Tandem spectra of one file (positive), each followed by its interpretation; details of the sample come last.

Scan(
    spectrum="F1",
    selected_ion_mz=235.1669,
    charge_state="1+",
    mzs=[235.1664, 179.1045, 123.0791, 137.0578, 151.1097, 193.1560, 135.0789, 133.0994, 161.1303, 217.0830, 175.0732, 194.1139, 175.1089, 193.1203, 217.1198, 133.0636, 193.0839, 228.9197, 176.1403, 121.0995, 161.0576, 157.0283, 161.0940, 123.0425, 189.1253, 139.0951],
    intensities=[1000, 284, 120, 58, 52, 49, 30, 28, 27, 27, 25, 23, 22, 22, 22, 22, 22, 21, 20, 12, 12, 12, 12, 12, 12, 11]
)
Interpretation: Likely formula C15H22O2 ([M+H]+, ion C15H23O2+). (p = 0.75). Observed at 572 s.
Peaks:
121.0995 = C9H13+ (loss of C6H10O2)
123.0425 = C7H7O2+ (loss of C8H16)
123.0791 = C8H11O+ (loss of C7H12O)
133.0636 = C9H9O+ (loss of C6H14O)
133.0994 = C10H13+ (loss of C5H10O2)
135.0789 = C9H11O+ (loss of C6H12O)
137.0578 = C8H9O2+ (loss of C7H14)
151.1097 = C10H15O+ (loss of C5H8O)
161.0940 = C11H13O+ (loss of C4H10O)
161.1303 = C12H17+ (loss of C3H6O2)
175.1089 = C12H15O+ (loss of C3H8O)
179.1045 = C11H15O2+ (loss of C4H8)
189.1253 = C13H17O+ (loss of C2H6O)
193.1203 = C12H17O2+ (loss of C3H6)
193.1560 = C13H21O+ (loss of C2H2O)
235.1664 = precursor

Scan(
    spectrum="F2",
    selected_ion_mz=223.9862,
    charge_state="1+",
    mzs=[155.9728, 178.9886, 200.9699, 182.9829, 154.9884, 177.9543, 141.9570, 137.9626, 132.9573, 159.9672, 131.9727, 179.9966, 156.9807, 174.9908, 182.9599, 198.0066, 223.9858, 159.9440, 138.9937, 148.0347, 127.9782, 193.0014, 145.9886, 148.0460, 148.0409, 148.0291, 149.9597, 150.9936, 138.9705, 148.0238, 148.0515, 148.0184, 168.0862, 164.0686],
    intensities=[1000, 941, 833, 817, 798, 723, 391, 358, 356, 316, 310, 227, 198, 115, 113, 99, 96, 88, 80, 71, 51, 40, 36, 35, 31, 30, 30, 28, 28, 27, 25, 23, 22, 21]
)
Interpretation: Likely inorganic or metal-containing ion. (p = 0.80). Observed at 575 s.

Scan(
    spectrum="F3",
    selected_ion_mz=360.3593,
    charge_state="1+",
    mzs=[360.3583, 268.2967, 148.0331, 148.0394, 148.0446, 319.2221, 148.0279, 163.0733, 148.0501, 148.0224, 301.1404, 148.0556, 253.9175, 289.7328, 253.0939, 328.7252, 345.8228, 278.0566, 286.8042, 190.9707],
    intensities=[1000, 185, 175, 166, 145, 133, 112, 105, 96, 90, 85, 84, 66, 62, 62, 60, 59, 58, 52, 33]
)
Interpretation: [M]+ of C25H46N; a weak lead is Cetalkonium, CCCCCCCCCCCCCCCC[N+](C)(C)Cc1ccccc1 or something close to it. Observed at 576 s.

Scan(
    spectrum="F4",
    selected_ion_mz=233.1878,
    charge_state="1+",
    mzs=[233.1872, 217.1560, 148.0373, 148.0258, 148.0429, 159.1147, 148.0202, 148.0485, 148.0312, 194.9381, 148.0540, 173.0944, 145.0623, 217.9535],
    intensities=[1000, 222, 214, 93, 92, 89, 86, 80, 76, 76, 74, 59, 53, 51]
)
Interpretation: Best ion formula, uncertain: C16H25O+. Observed at 585 s.

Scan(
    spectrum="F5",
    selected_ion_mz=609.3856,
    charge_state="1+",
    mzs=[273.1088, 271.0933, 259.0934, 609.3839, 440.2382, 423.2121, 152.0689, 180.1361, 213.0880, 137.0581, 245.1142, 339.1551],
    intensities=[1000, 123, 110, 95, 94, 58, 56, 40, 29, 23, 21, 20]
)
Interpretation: Tentatively COc1cc(CNC(=O)CCCCC=CC(C)C)cc(-c2cc(CNC(=O)CCCCC=CC(C)C)cc(OC)c2O)c1O (C36H52N2O6, [M+H]+). (p = 0.53). Observed at 591 s.
Structure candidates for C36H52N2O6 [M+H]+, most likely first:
0.53 COc1cc(CNC(=O)CCCCC=CC(C)C)cc(-c2cc(CNC(=O)CCCCC=CC(C)C)cc(OC)c2O)c1O
0.06 COc1c(O)ccc(CNC(=O)CCCCC=CC(C)C)c1-c1c(CNC(=O)CCCCC=CC(C)C)ccc(O)c1OC
0.06 COc1cc(CNC(=O)CCCCC=CC(C)C)cc(-c2c(CNC(=O)CCCCC=CC(C)C)ccc(O)c2OC)c1O
0.05 COc1cc(CNC(=O)CCCCC=CC(C)C)ccc1Oc1cc(CNC(=O)CCCCC=CC(C)C)cc(OC)c1O
0.30 none of these
Peaks:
152.0689 = C8H10NO2+
259.0934 = C15H15O4+
271.0933 = C16H15O4+
273.1088 = C16H17O4+
423.2121 = C26H31O5+ (loss of C10H22N2O)
440.2382 = C26H34NO5+ (loss of C10H19NO)
609.3839 = precursor

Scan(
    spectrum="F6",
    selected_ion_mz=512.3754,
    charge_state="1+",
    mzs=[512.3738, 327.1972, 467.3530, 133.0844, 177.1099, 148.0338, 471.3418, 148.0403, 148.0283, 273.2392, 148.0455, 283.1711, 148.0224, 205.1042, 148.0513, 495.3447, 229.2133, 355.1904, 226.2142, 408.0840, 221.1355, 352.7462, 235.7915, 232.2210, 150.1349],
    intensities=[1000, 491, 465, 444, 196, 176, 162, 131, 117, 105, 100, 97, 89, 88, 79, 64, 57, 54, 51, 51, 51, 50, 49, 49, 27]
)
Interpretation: Neutral losses: CH3NO to 467.3530. No formula scored well. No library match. Observed at 592 s.

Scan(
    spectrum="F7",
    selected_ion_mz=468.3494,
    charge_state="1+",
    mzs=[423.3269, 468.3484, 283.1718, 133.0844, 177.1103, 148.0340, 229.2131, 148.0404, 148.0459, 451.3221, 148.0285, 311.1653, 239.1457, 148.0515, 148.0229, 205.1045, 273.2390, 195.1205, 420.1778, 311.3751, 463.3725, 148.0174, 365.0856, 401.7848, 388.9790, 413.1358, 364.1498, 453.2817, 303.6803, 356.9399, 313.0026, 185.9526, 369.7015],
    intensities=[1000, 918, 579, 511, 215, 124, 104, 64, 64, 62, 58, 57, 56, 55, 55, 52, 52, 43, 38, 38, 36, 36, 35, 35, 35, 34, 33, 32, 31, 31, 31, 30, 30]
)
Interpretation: Neutral losses: CH3NO to 423.3269. Candidate ion formulas, none certain: C23H50NO8+, score 0.33. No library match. Observed at 593 s.

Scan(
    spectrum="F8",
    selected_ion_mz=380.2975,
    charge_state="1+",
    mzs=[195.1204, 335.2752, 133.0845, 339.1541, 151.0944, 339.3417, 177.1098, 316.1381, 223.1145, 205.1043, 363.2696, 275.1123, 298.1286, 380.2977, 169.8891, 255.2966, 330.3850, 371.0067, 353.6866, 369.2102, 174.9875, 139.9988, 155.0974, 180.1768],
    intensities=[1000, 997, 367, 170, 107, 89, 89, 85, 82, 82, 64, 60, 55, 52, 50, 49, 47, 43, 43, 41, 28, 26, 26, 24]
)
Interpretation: Neutral losses: CH3NO to 335.2752. Candidate ion formulas, none certain: C19H42NO6+, score 0.75. The first would be C19H38O6 as [M+NH4]+. If C19H42NO6+: peaks explained: 363.2696 C19H39O6+, 335.2752 C18H39O5+, 223.1145 C9H19O6+, 205.1043 C9H17O5+, 195.1204 C8H19O5+, 177.1098 C8H17O4+, 151.0944 C6H15O4+, 133.0845 C6H13O3+. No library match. Observed at 600 s.

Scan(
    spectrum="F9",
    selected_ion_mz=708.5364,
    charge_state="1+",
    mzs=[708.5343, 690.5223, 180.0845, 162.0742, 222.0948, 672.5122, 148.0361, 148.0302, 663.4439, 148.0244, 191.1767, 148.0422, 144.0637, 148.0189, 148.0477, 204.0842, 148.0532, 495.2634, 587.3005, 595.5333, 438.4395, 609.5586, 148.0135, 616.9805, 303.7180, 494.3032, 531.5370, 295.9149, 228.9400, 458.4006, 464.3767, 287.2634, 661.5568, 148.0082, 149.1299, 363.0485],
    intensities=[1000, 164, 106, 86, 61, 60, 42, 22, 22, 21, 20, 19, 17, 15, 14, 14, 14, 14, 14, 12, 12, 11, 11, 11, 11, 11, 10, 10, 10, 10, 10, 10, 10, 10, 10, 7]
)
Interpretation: No formula scored well. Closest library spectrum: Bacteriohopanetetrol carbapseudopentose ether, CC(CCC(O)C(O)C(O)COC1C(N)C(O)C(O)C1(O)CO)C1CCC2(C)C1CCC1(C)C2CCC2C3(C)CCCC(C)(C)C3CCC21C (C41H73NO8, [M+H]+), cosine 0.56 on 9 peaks; too weak to name it. Observed at 603 s.

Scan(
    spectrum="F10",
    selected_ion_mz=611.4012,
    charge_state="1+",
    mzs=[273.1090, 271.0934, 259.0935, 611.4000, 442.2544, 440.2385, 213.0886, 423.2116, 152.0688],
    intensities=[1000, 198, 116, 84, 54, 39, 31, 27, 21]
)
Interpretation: Likely 6'',7''-dihydro-5',5'''-dicapsaicin, COc1cc(CNC(=O)CCCCC=CC(C)C)cc(-c2cc(CNC(=O)CCCCCCC(C)C)cc(OC)c2O)c1O (C36H54N2O6, [M+H]+). (p = 0.71). Observed at 604 s.
Structure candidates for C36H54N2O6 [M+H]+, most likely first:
0.71 6'',7''-dihydro-5',5'''-dicapsaicin, COc1cc(CNC(=O)CCCCC=CC(C)C)cc(-c2cc(CNC(=O)CCCCCCC(C)C)cc(OC)c2O)c1O
0.29 none of these
Peaks:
259.0935 = C15H15O4+
271.0934 = C16H15O4+
273.1090 = C16H17O4+
442.2544 = C26H36NO5+ (loss of C10H19NO)
611.4000 = precursor

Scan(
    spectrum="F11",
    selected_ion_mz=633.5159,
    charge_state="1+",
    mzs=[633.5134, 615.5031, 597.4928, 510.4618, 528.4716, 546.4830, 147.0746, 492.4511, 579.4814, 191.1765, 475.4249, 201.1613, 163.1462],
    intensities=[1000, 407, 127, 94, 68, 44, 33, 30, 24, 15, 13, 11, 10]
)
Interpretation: Neutral losses: H2O to 615.5031, 2 H2O to 597.4928. Candidate ion formulas, none certain: C38H69N2O5+, score 0.38. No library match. Observed at 608 s.

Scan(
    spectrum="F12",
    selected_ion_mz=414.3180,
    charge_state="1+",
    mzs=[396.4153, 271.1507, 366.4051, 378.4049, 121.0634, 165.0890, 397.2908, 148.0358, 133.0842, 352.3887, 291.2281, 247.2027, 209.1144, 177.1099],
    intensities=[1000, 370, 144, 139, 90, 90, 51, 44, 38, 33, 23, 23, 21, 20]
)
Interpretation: No formula scored well. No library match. Observed at 609 s.

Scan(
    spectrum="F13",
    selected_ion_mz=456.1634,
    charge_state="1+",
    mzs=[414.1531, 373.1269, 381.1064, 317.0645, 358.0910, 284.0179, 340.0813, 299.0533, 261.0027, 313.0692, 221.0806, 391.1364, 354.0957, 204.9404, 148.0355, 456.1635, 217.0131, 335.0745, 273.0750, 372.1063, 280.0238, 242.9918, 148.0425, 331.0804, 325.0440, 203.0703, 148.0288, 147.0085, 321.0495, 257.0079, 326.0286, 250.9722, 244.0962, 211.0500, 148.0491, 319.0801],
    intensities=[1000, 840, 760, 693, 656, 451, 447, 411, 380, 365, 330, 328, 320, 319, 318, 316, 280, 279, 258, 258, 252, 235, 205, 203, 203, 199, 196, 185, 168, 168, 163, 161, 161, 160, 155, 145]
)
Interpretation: Neutral losses: C2H2O to 414.1531. No formula scored well. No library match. Observed at 613 s.

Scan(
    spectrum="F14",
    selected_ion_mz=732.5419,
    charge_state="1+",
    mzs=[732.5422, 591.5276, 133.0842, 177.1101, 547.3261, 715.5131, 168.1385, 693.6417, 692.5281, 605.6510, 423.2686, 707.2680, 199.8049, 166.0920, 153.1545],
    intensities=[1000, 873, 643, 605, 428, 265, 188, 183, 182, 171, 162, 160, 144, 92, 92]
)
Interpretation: Neutral losses: NH3 to 715.5131. Candidate ion formulas, none certain: C40H75N3NaO7+, score 0.98. The first would be C40H75N3O7 as [M+Na]+. If C40H75N3NaO7+: fragment formulas: 715.5131 C40H72N2NaO7+, 591.5276 C38H71O4+, 423.2686 C24H39O6+. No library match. Observed at 620 s.

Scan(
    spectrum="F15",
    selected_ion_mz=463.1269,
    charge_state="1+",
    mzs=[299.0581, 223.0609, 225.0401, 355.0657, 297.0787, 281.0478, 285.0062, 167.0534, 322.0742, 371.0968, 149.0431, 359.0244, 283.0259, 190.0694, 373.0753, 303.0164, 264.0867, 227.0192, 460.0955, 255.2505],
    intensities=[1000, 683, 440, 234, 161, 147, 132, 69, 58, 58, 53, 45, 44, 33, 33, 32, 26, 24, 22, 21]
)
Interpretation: No formula scored well. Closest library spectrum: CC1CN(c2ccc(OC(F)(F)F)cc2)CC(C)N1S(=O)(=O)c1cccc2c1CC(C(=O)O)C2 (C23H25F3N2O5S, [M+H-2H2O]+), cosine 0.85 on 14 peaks; too weak to name it. Observed at 625 s.

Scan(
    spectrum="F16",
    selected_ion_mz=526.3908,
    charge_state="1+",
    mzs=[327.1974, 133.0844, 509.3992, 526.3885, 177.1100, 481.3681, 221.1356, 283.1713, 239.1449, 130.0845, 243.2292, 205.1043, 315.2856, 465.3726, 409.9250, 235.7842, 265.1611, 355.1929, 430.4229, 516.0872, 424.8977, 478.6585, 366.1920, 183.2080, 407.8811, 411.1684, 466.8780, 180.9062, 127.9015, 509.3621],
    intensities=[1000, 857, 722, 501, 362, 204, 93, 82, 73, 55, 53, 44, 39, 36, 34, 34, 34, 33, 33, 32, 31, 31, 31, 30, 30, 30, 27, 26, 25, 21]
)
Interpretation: Neutral losses: CH3NO to 481.3681. No formula scored well. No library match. Observed at 626 s.

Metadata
Acquired on: Orbitrap Fusion
Preparation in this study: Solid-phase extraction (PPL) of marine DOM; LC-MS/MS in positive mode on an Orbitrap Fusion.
Method: positive mode MS2, Orbitrap Fusion
Run type: pooled QC
Study: DOM Interlab-LCMS 2021 - lab20
Accession: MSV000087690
